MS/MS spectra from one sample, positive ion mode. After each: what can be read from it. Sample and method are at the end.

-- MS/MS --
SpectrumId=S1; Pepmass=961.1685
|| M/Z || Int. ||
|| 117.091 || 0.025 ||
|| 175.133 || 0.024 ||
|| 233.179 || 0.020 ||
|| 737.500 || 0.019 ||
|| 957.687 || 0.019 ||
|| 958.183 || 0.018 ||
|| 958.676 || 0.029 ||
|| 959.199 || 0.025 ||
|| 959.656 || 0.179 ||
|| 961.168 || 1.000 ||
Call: Low-mass fragments fit 117.091 C6H13O2+. RT 561 s.

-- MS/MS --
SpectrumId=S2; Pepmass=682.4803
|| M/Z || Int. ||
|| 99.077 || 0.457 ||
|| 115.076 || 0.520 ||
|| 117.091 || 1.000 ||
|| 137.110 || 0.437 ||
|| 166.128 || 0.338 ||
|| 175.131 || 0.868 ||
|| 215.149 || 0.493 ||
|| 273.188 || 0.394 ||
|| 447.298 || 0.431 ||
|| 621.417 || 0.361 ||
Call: Low-mass fragments fit 117.091 C6H13O2+, 115.076 C6H11O2+. RT 561 s.

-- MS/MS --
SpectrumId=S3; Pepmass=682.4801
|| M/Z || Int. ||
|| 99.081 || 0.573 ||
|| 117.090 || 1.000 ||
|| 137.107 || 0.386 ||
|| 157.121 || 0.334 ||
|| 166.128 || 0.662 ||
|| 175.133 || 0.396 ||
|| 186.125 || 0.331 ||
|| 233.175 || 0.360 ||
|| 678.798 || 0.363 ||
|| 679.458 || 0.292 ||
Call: Low-mass fragments fit 137.107 C8H13N2+, 99.081 C6H11O+. RT 562 s.

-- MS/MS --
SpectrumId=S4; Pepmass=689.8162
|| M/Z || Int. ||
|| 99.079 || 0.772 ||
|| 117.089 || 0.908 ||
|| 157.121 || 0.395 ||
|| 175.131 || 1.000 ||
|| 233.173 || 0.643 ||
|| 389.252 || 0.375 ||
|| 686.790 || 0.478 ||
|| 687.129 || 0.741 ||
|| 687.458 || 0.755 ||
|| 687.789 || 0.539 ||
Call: Unknown. RT 562 s.

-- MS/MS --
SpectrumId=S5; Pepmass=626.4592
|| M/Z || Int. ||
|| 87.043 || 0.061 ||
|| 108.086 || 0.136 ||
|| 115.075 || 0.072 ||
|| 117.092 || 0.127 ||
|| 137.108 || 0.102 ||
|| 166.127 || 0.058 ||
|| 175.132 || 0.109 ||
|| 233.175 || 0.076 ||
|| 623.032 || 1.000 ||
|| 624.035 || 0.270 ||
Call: Low-mass fragments fit 137.108 C8H13N2+, 87.043 C4H7O2+. RT 563 s.

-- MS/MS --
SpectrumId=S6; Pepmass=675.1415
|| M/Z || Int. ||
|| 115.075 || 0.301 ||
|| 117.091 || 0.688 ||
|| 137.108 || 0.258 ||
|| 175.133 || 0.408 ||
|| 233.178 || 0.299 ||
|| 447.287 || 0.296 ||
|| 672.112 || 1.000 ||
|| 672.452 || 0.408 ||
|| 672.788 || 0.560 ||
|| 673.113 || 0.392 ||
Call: Low-mass fragments fit 137.108 C8H13N2+, 117.091 C6H13O2+. RT 563 s.

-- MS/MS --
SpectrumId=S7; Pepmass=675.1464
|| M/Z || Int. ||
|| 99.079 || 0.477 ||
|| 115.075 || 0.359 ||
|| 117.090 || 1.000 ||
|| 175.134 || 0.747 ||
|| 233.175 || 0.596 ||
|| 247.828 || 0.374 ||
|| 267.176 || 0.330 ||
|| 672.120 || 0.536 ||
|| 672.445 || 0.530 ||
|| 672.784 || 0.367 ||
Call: Tentative composition C36H28NaO12+. This scan alone may not settle the call. Some main peaks are unassigned, so the spectrum may be mixed. RT 563 s.

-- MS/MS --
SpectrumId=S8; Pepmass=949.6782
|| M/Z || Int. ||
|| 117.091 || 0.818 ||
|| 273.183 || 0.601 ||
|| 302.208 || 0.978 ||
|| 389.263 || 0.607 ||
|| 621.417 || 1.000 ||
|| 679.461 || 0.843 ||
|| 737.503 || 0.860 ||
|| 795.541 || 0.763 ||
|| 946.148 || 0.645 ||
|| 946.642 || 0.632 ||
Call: Low-mass fragments fit 117.091 C6H13O2+. RT 564 s.

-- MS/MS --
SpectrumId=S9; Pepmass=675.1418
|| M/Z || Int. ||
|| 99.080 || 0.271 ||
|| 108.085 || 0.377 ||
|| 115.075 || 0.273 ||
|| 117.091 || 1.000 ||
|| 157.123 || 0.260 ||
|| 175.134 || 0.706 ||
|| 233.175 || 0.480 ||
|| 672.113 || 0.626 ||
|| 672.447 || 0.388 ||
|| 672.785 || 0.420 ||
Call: Low-mass fragments fit 99.080 C6H11O+. RT 564 s.

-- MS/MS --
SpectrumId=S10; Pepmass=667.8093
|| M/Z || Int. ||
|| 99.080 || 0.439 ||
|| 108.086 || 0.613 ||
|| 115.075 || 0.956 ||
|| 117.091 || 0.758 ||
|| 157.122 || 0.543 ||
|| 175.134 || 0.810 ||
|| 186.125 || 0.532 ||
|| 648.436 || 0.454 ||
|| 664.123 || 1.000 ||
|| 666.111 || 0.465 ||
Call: Low-mass fragments fit 157.122 C9H17O2+, 115.075 C6H11O2+. RT 564 s.

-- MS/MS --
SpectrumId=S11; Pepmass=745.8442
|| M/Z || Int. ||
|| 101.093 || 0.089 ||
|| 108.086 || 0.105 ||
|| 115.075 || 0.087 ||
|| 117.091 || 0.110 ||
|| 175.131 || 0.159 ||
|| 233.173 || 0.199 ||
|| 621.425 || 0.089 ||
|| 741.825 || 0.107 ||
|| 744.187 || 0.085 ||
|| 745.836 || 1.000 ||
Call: Low-mass fragments fit 117.091 C6H13O2+. RT 565 s.

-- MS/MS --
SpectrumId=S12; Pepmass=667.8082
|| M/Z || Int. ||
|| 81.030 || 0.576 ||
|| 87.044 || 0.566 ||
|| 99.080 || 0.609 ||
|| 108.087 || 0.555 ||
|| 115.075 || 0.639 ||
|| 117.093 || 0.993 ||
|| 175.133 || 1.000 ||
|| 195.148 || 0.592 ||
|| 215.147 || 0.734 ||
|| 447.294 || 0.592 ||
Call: Low-mass fragments fit 115.075 C6H11O2+, 99.080 C6H11O+, 87.044 C4H7O2+. RT 565 s.

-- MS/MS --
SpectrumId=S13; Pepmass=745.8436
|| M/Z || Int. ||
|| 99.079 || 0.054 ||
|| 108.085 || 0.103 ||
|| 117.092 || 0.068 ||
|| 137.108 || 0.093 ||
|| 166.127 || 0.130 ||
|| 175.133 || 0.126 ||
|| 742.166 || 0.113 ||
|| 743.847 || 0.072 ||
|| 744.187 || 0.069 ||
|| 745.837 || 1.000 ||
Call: Low-mass fragments fit 117.092 C6H13O2+. RT 566 s.

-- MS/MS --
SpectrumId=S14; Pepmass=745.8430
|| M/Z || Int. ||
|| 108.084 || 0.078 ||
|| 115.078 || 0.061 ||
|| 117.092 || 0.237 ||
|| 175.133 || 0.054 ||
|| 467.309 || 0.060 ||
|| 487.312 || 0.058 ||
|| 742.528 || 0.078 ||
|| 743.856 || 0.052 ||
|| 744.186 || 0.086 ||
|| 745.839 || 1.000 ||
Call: Unassigned. RT 566 s.

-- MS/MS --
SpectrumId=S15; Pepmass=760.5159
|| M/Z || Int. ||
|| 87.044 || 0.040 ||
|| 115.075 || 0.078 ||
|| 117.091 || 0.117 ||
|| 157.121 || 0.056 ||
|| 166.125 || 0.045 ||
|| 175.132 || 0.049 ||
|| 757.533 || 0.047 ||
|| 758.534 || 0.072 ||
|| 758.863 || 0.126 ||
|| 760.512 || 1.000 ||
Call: Low-mass fragments fit 117.091 C6H13O2+, 115.075 C6H11O2+, 87.044 C4H7O2+. RT 566 s.
